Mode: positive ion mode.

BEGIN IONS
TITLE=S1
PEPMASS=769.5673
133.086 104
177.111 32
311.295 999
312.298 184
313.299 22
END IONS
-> Peaks explained: 311.295 C20H39O2+, 133.086 C6H13O3+. [M+H]+ of C40H80O13; a weak lead is CCCCCCCCCCCCCCCCCC(=O)OCCOCCOCCOCCOCCOCCOCCOCCOCCOCCOCCO or something close to it. RT = 548 s.
Ranked candidates for C40H80O13 [M+H]+: CCCCCCCCCCCCCCCCCC(=O)OCCOCCOCCOCCOCCOCCOCCOCCOCCOCCOCCO: 0.66; other: 0.34

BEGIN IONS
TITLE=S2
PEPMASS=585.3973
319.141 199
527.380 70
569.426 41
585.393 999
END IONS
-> [M+Na]+ of C30H58O9; a weak lead is CCCCCCCCCCCCCCCCCC(=O)OCCOCCOCCOCCOCCOCC(=O)O or something close to it. This scan alone may not settle the call. RT = 554 s.
Ranked candidates for C30H58O9 [M+Na]+: CCCCCCCCCCCCCCCCCC(=O)OCCOCCOCCOCCOCCOCC(=O)O: 0.68; other: 0.32

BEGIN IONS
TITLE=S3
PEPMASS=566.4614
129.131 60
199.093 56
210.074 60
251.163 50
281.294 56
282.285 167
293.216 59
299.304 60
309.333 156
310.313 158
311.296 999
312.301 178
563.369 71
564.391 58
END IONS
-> Main product ions: 311.296 C20H39O2+, 310.313 C20H40NO+, 251.163 C15H23O3+. [M+NH4]+ of C30H60O8; a weak lead is CCCCCCCCCCCCCCCCCC(=O)OCCOCCOCCOCCOCCOCCO or something close to it. RT = 563 s.
Ranked candidates for C30H60O8 [M+NH4]+: CCCCCCCCCCCCCCCCCC(=O)OCCOCCOCCOCCOCCOCCO: 0.69; other: 0.31

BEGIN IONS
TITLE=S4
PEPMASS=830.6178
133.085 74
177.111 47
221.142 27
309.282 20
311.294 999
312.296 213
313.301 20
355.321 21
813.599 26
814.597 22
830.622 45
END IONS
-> Likely CCCCCCCCCCCCCCCCCC(=O)OCCOCCOCCOCCOCCOCCOCCOCCOCCOCCOCCOCCO or a close isomer (C42H84O14, [M+NH4]+). RT = 547 s.
Ranked candidates for C42H84O14 [M+NH4]+: CCCCCCCCCCCCCCCCCC(=O)OCCOCCOCCOCCOCCOCCOCCOCCOCCOCCOCCOCCO: 0.71; other: 0.29

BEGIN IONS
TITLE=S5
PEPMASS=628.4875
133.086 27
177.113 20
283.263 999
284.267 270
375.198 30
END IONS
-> Best ion formula, uncertain: C32H68NO10+. The selected precursor is its M+2 isotope peak. RT = 515 s

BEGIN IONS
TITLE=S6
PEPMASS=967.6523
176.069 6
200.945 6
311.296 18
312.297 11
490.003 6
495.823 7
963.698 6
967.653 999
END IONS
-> Best ion formula, uncertain: C48H96NaO17+. This ion alone may not settle the call. RT = 540 s

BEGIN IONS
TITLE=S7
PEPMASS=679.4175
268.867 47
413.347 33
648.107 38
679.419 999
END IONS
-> Composition C39H60NaO8+; not identified further. This ion alone may not settle the call. RT = 499 s

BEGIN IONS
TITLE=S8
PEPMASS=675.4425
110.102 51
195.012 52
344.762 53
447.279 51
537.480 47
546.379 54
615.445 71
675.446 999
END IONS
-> Composition C34H68KO10+; not identified further. This ion alone may not settle the call. RT = 557 s

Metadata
Instrument: maXis
Time: 0 h
Setting: bioreactor
Treatment: Phenalanocholic acid
Data set: Bile Acid Bioreactor Samples
MassIVE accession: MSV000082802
